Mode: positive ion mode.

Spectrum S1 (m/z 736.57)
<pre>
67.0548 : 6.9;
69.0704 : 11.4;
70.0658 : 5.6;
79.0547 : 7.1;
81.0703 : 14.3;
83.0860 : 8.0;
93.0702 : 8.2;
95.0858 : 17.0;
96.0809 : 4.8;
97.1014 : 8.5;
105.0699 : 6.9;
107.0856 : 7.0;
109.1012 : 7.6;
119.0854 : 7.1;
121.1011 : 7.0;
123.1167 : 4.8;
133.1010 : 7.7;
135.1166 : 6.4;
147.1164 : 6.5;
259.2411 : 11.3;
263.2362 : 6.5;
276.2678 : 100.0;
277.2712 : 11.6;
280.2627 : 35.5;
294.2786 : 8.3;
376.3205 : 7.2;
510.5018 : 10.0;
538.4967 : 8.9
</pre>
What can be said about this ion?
Small ions: 147.1164 C11H15+, 135.1166 C10H15+, 133.1010 C10H13+, 119.0854 C9H11+, 109.1012 C8H13+, 107.0856 C8H11+, 105.0699 C8H9+, 97.1014 C7H13+, 95.0858 C7H11+, 93.0702 C7H9+. No confident formula. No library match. Retention 3809 s.

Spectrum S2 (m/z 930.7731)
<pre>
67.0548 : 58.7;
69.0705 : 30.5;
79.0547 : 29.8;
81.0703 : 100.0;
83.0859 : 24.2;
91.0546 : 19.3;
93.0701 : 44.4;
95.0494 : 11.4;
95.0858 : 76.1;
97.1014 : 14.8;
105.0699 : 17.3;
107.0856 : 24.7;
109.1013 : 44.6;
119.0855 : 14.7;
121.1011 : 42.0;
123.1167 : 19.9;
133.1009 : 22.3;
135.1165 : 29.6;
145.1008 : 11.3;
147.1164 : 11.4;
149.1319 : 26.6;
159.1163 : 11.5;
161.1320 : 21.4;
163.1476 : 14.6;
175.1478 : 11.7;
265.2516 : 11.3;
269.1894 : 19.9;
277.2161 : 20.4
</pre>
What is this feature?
Best ion formula, uncertain: C57H102NO8+. Retention 3819 s.

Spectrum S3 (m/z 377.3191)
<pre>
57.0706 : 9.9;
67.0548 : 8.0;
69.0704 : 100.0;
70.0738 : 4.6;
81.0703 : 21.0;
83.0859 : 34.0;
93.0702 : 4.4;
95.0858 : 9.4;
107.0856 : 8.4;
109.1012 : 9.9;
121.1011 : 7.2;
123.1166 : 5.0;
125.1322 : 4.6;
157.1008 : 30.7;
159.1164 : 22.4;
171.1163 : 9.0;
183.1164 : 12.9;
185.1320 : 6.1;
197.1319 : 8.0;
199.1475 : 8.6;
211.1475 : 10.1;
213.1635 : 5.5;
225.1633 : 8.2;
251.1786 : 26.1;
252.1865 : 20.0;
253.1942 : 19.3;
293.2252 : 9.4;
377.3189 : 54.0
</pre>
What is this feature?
Small ions: 171.1163 C13H15+, 159.1164 C12H15+, 157.1008 C12H13+, 109.1012 C8H13+, 107.0856 C8H11+, 95.0858 C7H11+. No confident formula. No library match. Retention 3846 s.

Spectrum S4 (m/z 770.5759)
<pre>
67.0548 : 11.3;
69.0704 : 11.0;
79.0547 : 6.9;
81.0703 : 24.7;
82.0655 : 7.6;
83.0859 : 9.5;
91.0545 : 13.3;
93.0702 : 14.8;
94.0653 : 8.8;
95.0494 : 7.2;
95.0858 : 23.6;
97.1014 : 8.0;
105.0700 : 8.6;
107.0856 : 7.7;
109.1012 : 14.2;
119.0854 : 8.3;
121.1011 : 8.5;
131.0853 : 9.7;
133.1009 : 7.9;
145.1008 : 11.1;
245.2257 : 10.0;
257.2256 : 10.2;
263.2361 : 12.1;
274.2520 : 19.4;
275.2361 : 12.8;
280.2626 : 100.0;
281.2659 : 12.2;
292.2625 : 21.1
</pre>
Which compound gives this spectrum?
Small ions: 145.1008 C11H13+, 133.1009 C10H13+, 131.0853 C10H11+, 119.0854 C9H11+, 109.1012 C8H13+, 107.0856 C8H11+, 105.0700 C8H9+, 97.1014 C7H13+, 95.0858 C7H11+, 95.0494 C6H7O+, 94.0653 C6H8N+, 93.0702 C7H9+, 91.0545 C7H7+. No confident formula. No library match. Retention 3822 s.

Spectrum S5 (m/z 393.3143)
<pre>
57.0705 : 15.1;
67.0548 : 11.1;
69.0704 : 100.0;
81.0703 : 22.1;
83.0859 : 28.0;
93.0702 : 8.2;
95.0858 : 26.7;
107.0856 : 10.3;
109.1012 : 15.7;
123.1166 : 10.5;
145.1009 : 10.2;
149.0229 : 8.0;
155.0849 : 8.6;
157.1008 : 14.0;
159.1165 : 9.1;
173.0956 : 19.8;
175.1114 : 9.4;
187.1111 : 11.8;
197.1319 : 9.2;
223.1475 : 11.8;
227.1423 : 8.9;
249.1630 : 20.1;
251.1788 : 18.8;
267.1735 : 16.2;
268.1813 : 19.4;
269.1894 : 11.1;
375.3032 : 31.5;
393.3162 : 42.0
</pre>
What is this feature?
Small ions: 159.1165 C12H15+, 157.1008 C12H13+, 155.0849 C12H11+, 145.1009 C11H13+, 123.1166 C9H15+, 109.1012 C8H13+, 107.0856 C8H11+, 95.0858 C7H11+, 93.0702 C7H9+, 83.0859 C6H11+. No confident formula. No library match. Retention 3808 s.

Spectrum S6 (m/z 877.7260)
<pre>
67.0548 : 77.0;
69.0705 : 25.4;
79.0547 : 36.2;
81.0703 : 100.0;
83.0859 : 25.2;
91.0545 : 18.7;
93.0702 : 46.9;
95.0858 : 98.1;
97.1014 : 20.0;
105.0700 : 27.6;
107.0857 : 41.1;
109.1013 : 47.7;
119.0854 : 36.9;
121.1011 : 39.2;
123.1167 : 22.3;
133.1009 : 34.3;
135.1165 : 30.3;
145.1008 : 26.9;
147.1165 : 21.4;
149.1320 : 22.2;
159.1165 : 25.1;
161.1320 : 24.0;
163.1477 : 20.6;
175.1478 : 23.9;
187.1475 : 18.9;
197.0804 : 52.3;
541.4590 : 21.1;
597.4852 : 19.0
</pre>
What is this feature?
Small ions: 163.1477 C12H19+, 161.1320 C12H17+, 159.1165 C12H15+, 149.1320 C11H17+, 147.1165 C11H15+, 145.1008 C11H13+, 135.1165 C10H15+, 133.1009 C10H13+, 123.1167 C9H15+, 119.0854 C9H11+, 109.1013 C8H13+, 107.0857 C8H11+, 105.0700 C8H9+, 97.1014 C7H13+, 95.0858 C7H11+, 93.0702 C7H9+, 91.0545 C7H7+. Commonly read as 91.0545 (benzyl or tropylium), though other structures fit. No confident formula. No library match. Retention 3811 s.

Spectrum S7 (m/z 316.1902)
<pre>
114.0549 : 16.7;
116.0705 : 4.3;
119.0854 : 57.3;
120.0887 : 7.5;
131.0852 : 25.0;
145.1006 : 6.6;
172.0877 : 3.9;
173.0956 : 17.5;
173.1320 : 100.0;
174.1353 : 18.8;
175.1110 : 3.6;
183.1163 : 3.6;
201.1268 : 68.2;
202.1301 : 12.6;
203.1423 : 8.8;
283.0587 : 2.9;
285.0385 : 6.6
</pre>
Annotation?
Small ions: 173.1320 C13H17+, 145.1006 C11H13+, 131.0852 C10H11+, 119.0854 C9H11+, 114.0549 C5H8NO2+. No confident formula. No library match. Retention 3810 s.

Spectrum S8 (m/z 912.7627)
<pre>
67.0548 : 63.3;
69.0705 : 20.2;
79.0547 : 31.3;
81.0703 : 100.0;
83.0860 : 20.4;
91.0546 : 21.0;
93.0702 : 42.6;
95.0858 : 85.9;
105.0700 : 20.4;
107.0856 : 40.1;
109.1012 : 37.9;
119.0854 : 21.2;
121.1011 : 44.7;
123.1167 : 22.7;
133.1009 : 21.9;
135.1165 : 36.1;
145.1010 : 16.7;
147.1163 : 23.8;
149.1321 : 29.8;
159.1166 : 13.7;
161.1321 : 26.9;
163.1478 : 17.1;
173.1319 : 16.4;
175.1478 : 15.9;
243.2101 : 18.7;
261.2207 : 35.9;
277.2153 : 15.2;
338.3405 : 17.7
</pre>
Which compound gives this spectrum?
Small ions: 173.1319 C13H17+, 163.1478 C12H19+, 161.1321 C12H17+, 159.1166 C12H15+, 149.1321 C11H17+, 147.1163 C11H15+, 145.1010 C11H13+, 135.1165 C10H15+, 133.1009 C10H13+, 123.1167 C9H15+, 119.0854 C9H11+, 109.1012 C8H13+, 107.0856 C8H11+, 105.0700 C8H9+, 95.0858 C7H11+, 93.0702 C7H9+, 91.0546 C7H7+. Commonly read as 91.0546 (benzyl or tropylium), though other structures fit. No confident formula. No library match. Retention 3851 s.

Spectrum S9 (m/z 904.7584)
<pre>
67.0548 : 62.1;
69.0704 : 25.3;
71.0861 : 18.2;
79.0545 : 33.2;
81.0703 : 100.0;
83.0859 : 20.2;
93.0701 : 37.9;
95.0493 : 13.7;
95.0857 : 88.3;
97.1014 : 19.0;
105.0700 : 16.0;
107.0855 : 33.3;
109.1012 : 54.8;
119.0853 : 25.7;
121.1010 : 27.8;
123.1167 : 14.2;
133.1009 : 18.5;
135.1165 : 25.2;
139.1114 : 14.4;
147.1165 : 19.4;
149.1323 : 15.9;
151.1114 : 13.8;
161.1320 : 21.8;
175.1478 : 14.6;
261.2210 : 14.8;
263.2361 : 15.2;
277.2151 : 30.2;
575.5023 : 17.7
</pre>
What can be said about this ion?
Small ions: 161.1320 C12H17+, 151.1114 C10H15O+, 149.1323 C11H17+, 147.1165 C11H15+, 139.1114 C9H15O+, 135.1165 C10H15+, 133.1009 C10H13+, 123.1167 C9H15+, 119.0853 C9H11+, 109.1012 C8H13+, 107.0855 C8H11+, 105.0700 C8H9+, 97.1014 C7H13+, 95.0857 C7H11+, 95.0493 C6H7O+, 93.0701 C7H9+, 79.0545 C6H7+. No confident formula. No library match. Retention 3823 s.

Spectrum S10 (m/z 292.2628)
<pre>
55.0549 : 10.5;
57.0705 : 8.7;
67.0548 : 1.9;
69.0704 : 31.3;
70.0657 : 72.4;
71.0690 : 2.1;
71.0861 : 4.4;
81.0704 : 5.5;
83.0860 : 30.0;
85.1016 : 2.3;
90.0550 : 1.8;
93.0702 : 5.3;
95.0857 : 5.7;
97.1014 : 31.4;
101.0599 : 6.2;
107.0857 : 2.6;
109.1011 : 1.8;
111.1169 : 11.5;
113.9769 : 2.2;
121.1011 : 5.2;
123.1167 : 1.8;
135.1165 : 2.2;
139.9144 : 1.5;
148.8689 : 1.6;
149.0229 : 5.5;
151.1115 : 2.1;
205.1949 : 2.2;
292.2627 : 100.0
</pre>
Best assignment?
Small ions: 111.1169 C8H15+, 97.1014 C7H13+, 95.0857 C7H11+, 93.0702 C7H9+. No confident formula. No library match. Retention 3822 s.

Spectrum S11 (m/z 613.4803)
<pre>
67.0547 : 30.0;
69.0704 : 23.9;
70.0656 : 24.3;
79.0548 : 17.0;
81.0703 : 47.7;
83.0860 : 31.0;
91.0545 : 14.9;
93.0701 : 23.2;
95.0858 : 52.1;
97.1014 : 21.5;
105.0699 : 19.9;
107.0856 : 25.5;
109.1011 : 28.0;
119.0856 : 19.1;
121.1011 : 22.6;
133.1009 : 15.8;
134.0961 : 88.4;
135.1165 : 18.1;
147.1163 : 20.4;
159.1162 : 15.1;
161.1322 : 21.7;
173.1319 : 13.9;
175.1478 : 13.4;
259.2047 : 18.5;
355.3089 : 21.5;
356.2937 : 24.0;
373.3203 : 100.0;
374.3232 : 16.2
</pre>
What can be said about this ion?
Small ions: 173.1319 C13H17+, 161.1322 C12H17+, 159.1162 C12H15+, 147.1163 C11H15+, 135.1165 C10H15+, 134.0961 C9H12N+, 133.1009 C10H13+, 119.0856 C9H11+, 109.1011 C8H13+, 107.0856 C8H11+, 105.0699 C8H9+, 97.1014 C7H13+, 95.0858 C7H11+, 93.0701 C7H9+, 91.0545 C7H7+. No confident formula. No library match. Retention 3825 s.

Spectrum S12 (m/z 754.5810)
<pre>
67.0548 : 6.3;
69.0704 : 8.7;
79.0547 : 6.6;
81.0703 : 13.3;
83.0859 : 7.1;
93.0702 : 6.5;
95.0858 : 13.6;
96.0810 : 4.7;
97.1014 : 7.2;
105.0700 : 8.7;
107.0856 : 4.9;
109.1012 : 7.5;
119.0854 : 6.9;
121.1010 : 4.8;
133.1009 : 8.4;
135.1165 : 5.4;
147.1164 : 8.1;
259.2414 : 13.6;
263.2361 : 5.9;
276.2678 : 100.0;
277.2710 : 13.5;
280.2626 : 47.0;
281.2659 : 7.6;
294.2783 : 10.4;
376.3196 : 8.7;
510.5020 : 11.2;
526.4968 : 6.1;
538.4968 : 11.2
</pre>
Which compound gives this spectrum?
Small ions: 147.1164 C11H15+, 135.1165 C10H15+, 133.1009 C10H13+, 119.0854 C9H11+, 109.1012 C8H13+, 105.0700 C8H9+, 97.1014 C7H13+, 95.0858 C7H11+, 93.0702 C7H9+. No confident formula. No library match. Retention 3823 s.

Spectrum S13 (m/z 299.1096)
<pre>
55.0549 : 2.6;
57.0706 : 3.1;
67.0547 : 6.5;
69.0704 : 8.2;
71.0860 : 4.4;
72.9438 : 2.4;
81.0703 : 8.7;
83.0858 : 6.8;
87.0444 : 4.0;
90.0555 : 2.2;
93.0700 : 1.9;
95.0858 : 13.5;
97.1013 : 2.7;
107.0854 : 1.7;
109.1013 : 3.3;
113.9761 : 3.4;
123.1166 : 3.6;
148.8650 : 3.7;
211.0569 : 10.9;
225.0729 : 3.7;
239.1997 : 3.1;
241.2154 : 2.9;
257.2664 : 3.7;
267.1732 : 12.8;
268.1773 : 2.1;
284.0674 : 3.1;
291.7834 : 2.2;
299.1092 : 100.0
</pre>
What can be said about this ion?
Small ions: 109.1013 C8H13+, 107.0854 C8H11+, 97.1013 C7H13+, 95.0858 C7H11+, 93.0700 C7H9+, 87.0444 C4H7O2+, 83.0858 C6H11+. No confident formula. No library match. Retention 3812 s.

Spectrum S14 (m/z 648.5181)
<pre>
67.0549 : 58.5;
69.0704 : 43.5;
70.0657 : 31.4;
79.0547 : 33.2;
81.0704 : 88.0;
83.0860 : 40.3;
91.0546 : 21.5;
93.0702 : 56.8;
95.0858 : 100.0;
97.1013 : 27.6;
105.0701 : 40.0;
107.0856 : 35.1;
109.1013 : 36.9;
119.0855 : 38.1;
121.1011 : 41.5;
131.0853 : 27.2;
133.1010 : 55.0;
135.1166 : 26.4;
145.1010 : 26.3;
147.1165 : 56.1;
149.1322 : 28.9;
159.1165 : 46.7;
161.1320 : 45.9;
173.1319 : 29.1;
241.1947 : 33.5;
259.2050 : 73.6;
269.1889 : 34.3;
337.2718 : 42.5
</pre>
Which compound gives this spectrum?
Small ions: 173.1319 C13H17+, 161.1320 C12H17+, 159.1165 C12H15+, 149.1322 C11H17+, 147.1165 C11H15+, 145.1010 C11H13+, 135.1166 C10H15+, 133.1010 C10H13+, 131.0853 C10H11+, 119.0855 C9H11+, 109.1013 C8H13+, 107.0856 C8H11+, 105.0701 C8H9+, 97.1013 C7H13+, 95.0858 C7H11+, 93.0702 C7H9+. No confident formula. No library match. Retention 3849 s.

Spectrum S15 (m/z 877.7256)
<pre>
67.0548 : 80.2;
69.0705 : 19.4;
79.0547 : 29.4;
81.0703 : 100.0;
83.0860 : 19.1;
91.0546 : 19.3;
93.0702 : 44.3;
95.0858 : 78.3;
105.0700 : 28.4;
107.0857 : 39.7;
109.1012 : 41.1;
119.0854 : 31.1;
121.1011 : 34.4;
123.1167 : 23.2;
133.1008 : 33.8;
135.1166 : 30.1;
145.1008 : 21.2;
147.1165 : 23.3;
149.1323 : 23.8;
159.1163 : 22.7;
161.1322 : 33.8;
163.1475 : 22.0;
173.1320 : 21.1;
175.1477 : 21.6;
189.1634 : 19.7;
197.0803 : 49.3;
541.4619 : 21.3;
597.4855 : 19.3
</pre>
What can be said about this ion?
Small ions: 173.1320 C13H17+, 163.1475 C12H19+, 161.1322 C12H17+, 159.1163 C12H15+, 149.1323 C11H17+, 147.1165 C11H15+, 145.1008 C11H13+, 135.1166 C10H15+, 133.1008 C10H13+, 123.1167 C9H15+, 119.0854 C9H11+, 109.1012 C8H13+, 107.0857 C8H11+, 105.0700 C8H9+, 95.0858 C7H11+, 93.0702 C7H9+. No confident formula. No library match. Retention 3851 s.

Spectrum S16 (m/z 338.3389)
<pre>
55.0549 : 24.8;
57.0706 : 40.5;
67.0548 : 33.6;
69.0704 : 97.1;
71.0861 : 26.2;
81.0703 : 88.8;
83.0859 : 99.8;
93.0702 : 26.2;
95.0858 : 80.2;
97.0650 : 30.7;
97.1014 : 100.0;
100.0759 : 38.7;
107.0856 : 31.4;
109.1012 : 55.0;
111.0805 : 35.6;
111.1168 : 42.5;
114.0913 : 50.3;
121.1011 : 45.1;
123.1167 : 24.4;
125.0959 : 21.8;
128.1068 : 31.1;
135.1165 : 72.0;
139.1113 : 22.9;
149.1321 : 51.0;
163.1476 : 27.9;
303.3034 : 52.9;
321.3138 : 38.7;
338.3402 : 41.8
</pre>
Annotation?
Small ions: 135.1165 C10H15+, 128.1068 C7H14NO+, 125.0959 C8H13O+, 123.1167 C9H15+, 114.0913 C6H12NO+, 111.1168 C8H15+, 111.0805 C7H11O+, 109.1012 C8H13+, 107.0856 C8H11+, 100.0759 C5H10NO+, 97.1014 C7H13+, 97.0650 C6H9O+, 95.0858 C7H11+, 93.0702 C7H9+. No confident formula. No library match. Retention 3846 s.

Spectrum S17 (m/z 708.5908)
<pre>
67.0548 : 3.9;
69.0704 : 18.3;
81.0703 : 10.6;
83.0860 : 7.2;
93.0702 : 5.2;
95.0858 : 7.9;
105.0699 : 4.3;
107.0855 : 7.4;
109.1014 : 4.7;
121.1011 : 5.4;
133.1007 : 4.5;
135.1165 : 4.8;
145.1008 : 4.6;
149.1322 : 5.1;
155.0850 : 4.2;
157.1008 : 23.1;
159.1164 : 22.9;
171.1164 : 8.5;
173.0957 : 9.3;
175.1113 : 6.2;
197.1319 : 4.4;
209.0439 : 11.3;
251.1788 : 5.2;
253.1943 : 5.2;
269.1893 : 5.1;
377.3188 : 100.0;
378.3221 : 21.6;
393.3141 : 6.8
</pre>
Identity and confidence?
Small ions: 171.1164 C13H15+, 159.1164 C12H15+, 157.1008 C12H13+, 149.1322 C11H17+, 107.0855 C8H11+, 95.0858 C7H11+, 93.0702 C7H9+. No confident formula. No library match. Retention 3823 s.

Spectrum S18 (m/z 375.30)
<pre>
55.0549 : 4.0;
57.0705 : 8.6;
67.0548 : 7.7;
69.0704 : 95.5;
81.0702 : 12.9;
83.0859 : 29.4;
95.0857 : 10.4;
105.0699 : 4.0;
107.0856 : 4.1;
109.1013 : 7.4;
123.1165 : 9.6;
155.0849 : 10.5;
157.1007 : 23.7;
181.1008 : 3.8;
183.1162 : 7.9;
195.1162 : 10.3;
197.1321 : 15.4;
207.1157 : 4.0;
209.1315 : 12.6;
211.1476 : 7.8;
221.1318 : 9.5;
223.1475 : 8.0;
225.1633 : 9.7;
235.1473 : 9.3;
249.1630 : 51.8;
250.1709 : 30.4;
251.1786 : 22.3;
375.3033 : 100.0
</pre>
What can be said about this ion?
Small ions: 157.1007 C12H13+, 155.0849 C12H11+, 123.1165 C9H15+, 109.1013 C8H13+, 95.0857 C7H11+, 81.0702 C6H9+. No confident formula. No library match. Retention 3817 s.

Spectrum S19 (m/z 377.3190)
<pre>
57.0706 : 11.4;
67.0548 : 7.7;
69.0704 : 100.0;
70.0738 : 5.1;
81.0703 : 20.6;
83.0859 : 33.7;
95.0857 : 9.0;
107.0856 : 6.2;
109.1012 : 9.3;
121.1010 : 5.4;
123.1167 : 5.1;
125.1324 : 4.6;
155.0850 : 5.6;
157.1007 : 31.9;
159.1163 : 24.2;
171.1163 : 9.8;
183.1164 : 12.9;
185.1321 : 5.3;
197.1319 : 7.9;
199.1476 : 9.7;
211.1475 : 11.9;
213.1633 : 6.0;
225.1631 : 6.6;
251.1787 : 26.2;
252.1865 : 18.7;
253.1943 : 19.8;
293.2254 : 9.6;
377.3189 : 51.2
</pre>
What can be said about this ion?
Small ions: 171.1163 C13H15+, 159.1163 C12H15+, 157.1007 C12H13+, 155.0850 C12H11+, 123.1167 C9H15+, 109.1012 C8H13+, 107.0856 C8H11+, 95.0857 C7H11+. No confident formula. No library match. Retention 3806 s.

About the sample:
Source: Aspergillus wentii
Acquired on: Q Exactive
Study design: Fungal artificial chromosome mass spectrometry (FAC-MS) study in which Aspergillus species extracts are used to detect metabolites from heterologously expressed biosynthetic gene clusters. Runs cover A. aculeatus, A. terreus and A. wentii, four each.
Data set: FAC-MS A terreus
Tags: FAC-MS
